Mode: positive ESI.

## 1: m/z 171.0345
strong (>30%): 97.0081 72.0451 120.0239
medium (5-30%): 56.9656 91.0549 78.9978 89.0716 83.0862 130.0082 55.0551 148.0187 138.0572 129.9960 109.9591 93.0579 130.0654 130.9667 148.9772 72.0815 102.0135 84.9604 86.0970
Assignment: By mass alone: 91.0549 C7H7+. Possible markers: 91.0549 (benzyl or tropylium). The spectrum may be mixed. Elutes at 236 s. CE 55.

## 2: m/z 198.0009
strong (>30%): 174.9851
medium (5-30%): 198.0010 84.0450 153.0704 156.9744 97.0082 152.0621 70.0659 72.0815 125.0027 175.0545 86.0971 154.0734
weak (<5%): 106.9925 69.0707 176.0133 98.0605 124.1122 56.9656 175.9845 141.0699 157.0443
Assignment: Reads as calcium adduct ion (CaC5H8N3OS+). (p = 0.57). Elutes at 237 s. CE 55.

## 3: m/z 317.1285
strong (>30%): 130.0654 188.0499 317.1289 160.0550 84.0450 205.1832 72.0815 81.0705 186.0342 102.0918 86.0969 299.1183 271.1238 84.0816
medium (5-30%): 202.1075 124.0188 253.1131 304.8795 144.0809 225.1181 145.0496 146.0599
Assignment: Ion formula probably C20H17N2O2+. Another ion of the same compound would help confirm this. (p = 0.87). Elutes at 237 s. CE 55.
Peaks: 81.0705 C6H9+; 84.0450 C4H6NO+; 130.0654 C9H8N+; 144.0809 C10H10N+; 146.0599 C9H8NO+; 271.1238 C19H15N2+ loss of CH2O2; 299.1183 C20H15N2O+ loss of H2O; 317.1289 C20H17N2O2+ (precursor)

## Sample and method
Source: Bacteroides fragilis
Mass spectrometer: Thermo Q-Exactive HF
Treatment: 13C-labelled inulin tracer
Time: 24 h
Method: Fmoc-derivatization-LC-HRMS
Strain: ATCC 25285
Material: microbial cells
Sample metadata: sample source: Bacteroides fragilis cells
Dataset: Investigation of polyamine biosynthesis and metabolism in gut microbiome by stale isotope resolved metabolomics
